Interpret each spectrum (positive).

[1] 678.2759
137.0598 100 C8H9O2+
421.1637 28 C25H25O6+
433.1648 24
285.1121 23 C17H17O4+
297.1113 10 C18H17O4+
451.1733 6
309.1133 5 C19H17O4+
161.0598 5 C10H9O2+
327.1224 4
283.0948 4
277.0856 3
271.0957 3
265.0848 2
601.1480 2
-> Ion formula probably C33H44NO14+. Retention 240 s.

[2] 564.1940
367.1022 100 C17H19O9+
223.1328 75 C13H19O3+
385.1129 40 C17H21O10+
205.1222 15 C13H17O2+
385.1860 14 C19H29O8+
149.0959 5 C10H13O+
85.0290 4 C4H5O2+
187.1117 3
145.0493 3
97.0289 2
155.0703 2
225.0758 2
-> C23H34NO15+; most likely C23H30O15 as [M+NH4]+. No structure assigned. A better scan would help confirm this. Retention 241 s.

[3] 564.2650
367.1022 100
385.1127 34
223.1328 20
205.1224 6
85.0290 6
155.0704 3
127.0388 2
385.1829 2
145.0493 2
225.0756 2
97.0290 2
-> The ion is C25H42NO13+. A better scan would help confirm this. Some main peaks are unassigned, so the spectrum may be mixed. Retention 242 s.

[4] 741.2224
287.0547 100 C15H11O6+
433.1128 19 C21H21O10+
85.0289 11 C4H5O2+
71.0498 6 C4H7O+
129.0548 4 C6H9O3+
-> Tentatively CC1OC(Oc2c(-c3ccc(O)cc3)oc3cc(OC4OC(CO)C(O)C(O)C4OC4OC(C)C(O)C(O)C4O)cc(O)c3c2=O)C(O)C(O)C1O or a related isomer (C33H40O19, [M+H]+). Retention 246 s.
Structure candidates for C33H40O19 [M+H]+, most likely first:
- Kaempferol-3-Glucoside-2''-Rhamnoside-7-Rhamnoside, CC1OC(Oc2cc(O)c3c(=O)c(OC4OC(CO)C(O)C(O)C4OC4OC(C)C(O)C(O)C4O)c(-c4ccc(O)cc4)oc3c2)C(O)C(O)C1O: 0.16
- CC1OC(Oc2cc(O)c3c(=O)c(OC4OC(C)C(O)C(O)C4OC4OC(CO)C(O)C(O)C4O)c(-c4ccc(O)cc4)oc3c2)C(O)C(O)C1O: 0.10
- CC1OC(Oc2c(-c3ccc(O)cc3)oc3cc(OC4OC(CO)C(O)C(O)C4OC4OC(C)C(O)C(O)C4O)cc(O)c3c2=O)C(O)C(O)C1O: 0.09
- CC1OC(Oc2cc(O)c3c(=O)c(OC4OC(C)C(OC5OC(CO)C(O)C(O)C5O)C(O)C4O)c(-c4ccc(O)cc4)oc3c2)C(O)C(O)C1O: 0.08
- other: 0.57

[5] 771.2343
317.0654 100 C16H13O7+
463.1234 16 C22H23O11+
85.0289 10 C4H5O2+
71.0498 6 C4H7O+
129.0547 4
-> Tentatively COc1cc(-c2oc3cc(OC4OC(COC5OC(C)C(O)C(O)C5O)C(O)C(O)C4O)cc(O)c3c(=O)c2OC2OC(C)C(O)C(O)C2O)ccc1O or a related isomer (C34H42O20, [M+H]+). Retention 248 s.

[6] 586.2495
209.0807 100 C11H13O4+
181.0858 21 C10H13O3+
177.0546 18 C10H9O3+
149.0597 14 C9H9O2+
191.0701 10 C11H11O3+
161.0596 7 C10H9O2+
153.0909 6 C9H13O2+
193.0860 6 C11H13O3+
93.0339 5 C6H5O+
121.0648 4
125.0600 3
227.1639 2
-> Tentatively Citrusin B, COc1cc(C(O)C(CO)Oc2c(OC)cc(C=CCO)cc2OC)ccc1OC1OC(CO)C(O)C(O)C1O or a related isomer (C27H36O13, [M+NH4]+). Retention 249 s.
Structure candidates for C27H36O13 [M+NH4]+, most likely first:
- Citrusin B, COc1cc(C(O)C(CO)Oc2c(OC)cc(C=CCO)cc2OC)ccc1OC1OC(CO)C(O)C(O)C1O: 0.30
- Guaiacylglycerol beta-sinapyl ether 7-O-glucoside, COc1cc(C(OC2OC(CO)C(O)C(O)C2O)C(CO)Oc2c(OC)cc(C=CCO)cc2OC)ccc1O: 0.11
- COc1cc(C(O)C(CO)Oc2c(OC)cc(C=CCOC3OC(CO)C(O)C(O)C3O)cc2OC)ccc1O: 0.03
- other: 0.56

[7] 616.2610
209.0807 100 C11H13O4+
181.0858 18 C10H13O3+
193.0859 18 C11H13O3+
191.0701 17 C11H11O3+
177.0545 16 C10H9O3+
161.0596 15 C10H9O2+
149.0597 10 C9H9O2+
153.0909 6 C9H13O2+
93.0339 3
121.0649 2
-> Tentatively COc1cc(C=CCO)cc(OC)c1OC(CO)C(O)c1cc(OC)c(OC2OC(CO)C(O)C(O)C2O)c(OC)c1 or a related isomer (C28H38O14, [M+NH4]+). Class: Lignan glycosides. Retention 249 s.
Structure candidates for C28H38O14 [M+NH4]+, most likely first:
- COc1cc(C=CCO)cc(OC)c1OC(CO)C(O)c1cc(OC)c(OC2OC(CO)C(O)C(O)C2O)c(OC)c1: 0.11
- COc1cc(C(O)C(COC2OC(CO)C(O)C(O)C2O)Oc2c(OC)cc(C=CCO)cc2OC)cc(OC)c1O: 0.09
- COc1cc(C(O)C(CO)Oc2c(OC)cc(C=CCOC3OC(CO)C(O)C(O)C3O)cc2OC)cc(OC)c1O: 0.04
- COc1cc(C(O)C(COC2C(O)OC(CO)C(O)C2O)Oc2c(OC)cc(C=CCO)cc2OC)cc(OC)c1O: 0.03
- other: 0.73

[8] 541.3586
289.2526 100 C20H33O+
307.2630 79
109.1015 58 C8H13+
123.1171 56 C9H15+
271.2417 54 C20H31+
95.0861 39 C7H11+
325.2737 35
81.0704 31 C6H9+
149.1326 31 C11H17+
137.1325 24 C10H17+
163.1482 24 C12H19+
135.1167 22 C10H15+
147.1169 19 C11H15+
93.0703 19 C7H9+
343.2834 19 C20H39O4+
177.1638 17 C13H21+
161.1326 17 C12H17+
121.1013 17 C9H13+
165.1275 16 C11H17O+
151.1116 15 C10H15O+
107.0857 15 C8H11+
175.1480 14 C13H19+
277.2519 14 C19H33O+
215.1795 14 C16H23+
153.1274 14 C10H17O+
127.1118 13 C8H15O+
171.1381 12 C10H19O2+
189.1641 12 C14H21+
133.1012 12 C10H13+
139.1114 12 C9H15O+
295.2637 11 C19H35O2+
119.0856 11 C9H11+
131.0489 10 C9H7O+
155.1072 9 C9H15O2+
183.1383 9 C11H19O2+
69.0707 9 C5H9+
-> C26H53O11+; most likely C26H52O11 as [M+H]+. No structure assigned. A better scan would help confirm this. Retention 252 s.

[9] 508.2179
346.1648 100 C19H24NO5+
121.0650 48 C8H9O+
328.1541 40 C19H22NO4+
178.0863 28 C10H12NO2+
150.0914 21 C9H12NO+
137.0596 11 C8H9O2+
192.1018 10 C11H14NO2+
152.1069 8 C9H14NO+
85.0290 7 C4H5O2+
151.0752 4 C9H11O2+
300.1595 3
127.0391 2
-> C25H34NO10+; most likely C25H33NO10 as [M+H]+. No structure assigned. Retention 253 s.

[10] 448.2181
85.0289 100 C4H5O2+
129.0547 80 C6H9O3+
71.0498 47 C4H7O+
147.0651 38 C6H11O4+
145.0495 13 C6H9O4+
164.0917 12 C6H14NO4+
127.0391 8 C6H7O3+
111.0444 6 C6H7O2+
83.0497 5 C5H7O+
75.0447 5 C3H7O2+
163.0602 5 C6H11O5+
97.0288 4
255.0861 4
57.0343 3
309.1170 3
273.0969 2
146.0810 2
87.0446 2
-> Tentatively CC1OC(OC2C(O)C(CO)OC(OCCc3ccccc3)C2O)C(O)C(O)C1O or a related isomer (C20H30O10, [M+NH4]+). Class: Organooxygen compounds. Retention 256 s.
Structure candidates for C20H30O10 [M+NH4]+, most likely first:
- 2-Phenylethyl D-rutinoside, CC1OC(OCC2OC(OCCc3ccccc3)C(O)C(O)C2O)C(O)C(O)C1O: 0.30
- CC1OC(OC2C(O)C(CO)OC(OCCc3ccccc3)C2O)C(O)C(O)C1O: 0.05
- CC1OC(OC2C(OCCc3ccccc3)OC(CO)C(O)C2O)C(O)C(O)C1O: 0.04
- other: 0.61

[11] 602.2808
167.0702 100 C9H11O3+
405.1906 35 C22H29O7+
193.0859 31 C11H13O3+
355.1537 26
163.0753 23 C10H11O2+
387.1799 20
181.0858 7 C10H13O3+
233.1171 7 C14H17O3+
179.0703 7 C10H11O3+
323.1277 7 C20H19O4+
237.1120 6 C13H17O4+
177.0910 6 C11H13O2+
151.0754 5 C9H11O2+
161.0595 4
187.0753 4
251.1275 3
219.1013 3
137.0600 2
-> Tentatively COc1cc(CC(CO)C(COC2OC(CO)C(O)C(O)C2O)Cc2cc(OC)c(O)c(OC)c2)cc(OC)c1O or a related isomer (C28H40O13, [M+NH4]+). Retention 257 s.
Structure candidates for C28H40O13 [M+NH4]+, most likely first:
- COc1cc(CC(CO)C(COC2OC(CO)C(O)C(O)C2O)Cc2cc(OC)c(O)c(OC)c2)cc(OC)c1O: 0.23
- COCC(Cc1cc(OC)c(O)c(OC)c1)C(COC1OC(CO)C(O)C(O)C1O)Cc1cc(O)c(O)c(OC)c1: 0.04
- COc1cc(CC(CO)C(CO)Cc2cc(OC)c(OC3OC(CO)C(O)C(O)C3O)c(OC)c2)cc(OC)c1O: 0.03
- other: 0.70

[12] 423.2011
167.0703 100 C9H11O3+
193.0860 25 C11H13O3+
163.0753 20 C10H11O2+
161.0598 6 C10H9O2+
181.0858 6 C10H13O3+
233.1171 5 C14H17O3+
151.0754 4 C9H11O2+
355.1535 4
323.1276 4
131.0493 4
187.0751 3
237.1120 3
201.0910 3
179.0701 3
177.0910 3
107.0494 3
137.0599 2
219.1009 2
-> [M+H]+ of C22H30O8; best candidate, uncertain: 5,5'-Dimethoxysecoisolariciresinol, COc1cc(CC(CO)C(CO)Cc2cc(OC)c(O)c(OC)c2)cc(OC)c1O. Retention 258 s.
Structure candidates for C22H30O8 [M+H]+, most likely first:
- 5,5'-Dimethoxysecoisolariciresinol, COc1cc(CC(CO)C(CO)Cc2cc(OC)c(O)c(OC)c2)cc(OC)c1O: 0.56
- COc1cc(CC(O)C(O)CC(O)CCc2cc(OC)c(O)c(OC)c2)ccc1O: 0.04
- other: 0.40

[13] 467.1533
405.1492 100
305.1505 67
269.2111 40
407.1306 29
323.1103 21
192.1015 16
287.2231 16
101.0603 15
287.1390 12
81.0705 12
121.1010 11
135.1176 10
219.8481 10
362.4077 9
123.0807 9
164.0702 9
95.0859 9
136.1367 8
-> By mass alone: 135.1176 C10H15+, 123.0807 C8H11O+, 121.1010 C9H13+, 101.0603 C5H9O2+, 95.0859 C7H11+, 81.0705 C6H9+. No confident formula. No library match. Retention 259 s.

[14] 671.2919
137.0598 100 C8H9O2+
163.0754 53 C10H11O2+
327.1593 51 C20H23O4+
151.0755 37 C9H11O2+
295.1331 35 C19H19O3+
85.0290 30 C4H5O2+
133.0648 25 C9H9O+
129.0548 14 C6H9O3+
71.0499 9 C4H7O+
147.0655 8 C6H11O4+
203.1071 8 C13H15O2+
189.0912 6 C12H13O2+
181.0859 6 C10H13O3+
111.0445 5 C6H7O2+
95.0500 5 C6H7O+
263.1071 5 C18H15O2+
147.0804 5 C10H11O+
127.0393 4
219.1013 4
121.0653 4
83.0497 4
231.1015 3
97.0289 3
175.0753 3
145.0656 3
191.0697 3
306.9869 2
75.0450 2
351.1594 2
394.7497 2
345.1676 2
207.0974 2
236.8652 2
-> Tentatively COc1cc(CC(COC2OC(C)C(O)C(O)C2O)C(COC2OC(CO)C(O)C(O)C2O)Cc2ccc(O)c(OC)c2)ccc1O or a related isomer (C32H46O15, [M+H]+). Retention 260 s.
Structure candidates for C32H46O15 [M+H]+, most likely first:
- COc1cc(CC(COC2OC(C)C(O)C(O)C2O)C(COC2OC(CO)C(O)C(O)C2O)Cc2ccc(O)c(OC)c2)ccc1O: 0.38
- other: 0.62

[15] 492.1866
177.0546 100 C10H9O3+
330.1336 51 C18H20NO5+
227.1642 29 C13H23O3+
268.0813 19 C12H14NO6+
191.1437 13 C13H19O+
124.0395 10
123.1170 10 C9H15+
207.0649 8 C11H11O4+
209.1535 8 C13H21O2+
127.0390 6 C6H7O3+
250.0705 5 C12H12NO5+
133.1015 5 C10H13+
85.0293 4 C4H5O2+
189.1281 4 C13H17O+
173.1332 4 C13H17+
121.1018 4
225.0764 4
167.1076 4
106.0293 3
145.0499 3
145.0288 3
88.0765 3
181.0867 3
151.1124 3
97.0291 3
190.1313 2
147.1171 2
-> Ion formula probably C24H30NO10+. Retention 262 s.

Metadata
Organism or sample type: Epiphyllum oxypetalum
Mass spectrometer: Orbitrap Fusion
Setting: botanical garden, adult live plants
Material: leaf
Dataset: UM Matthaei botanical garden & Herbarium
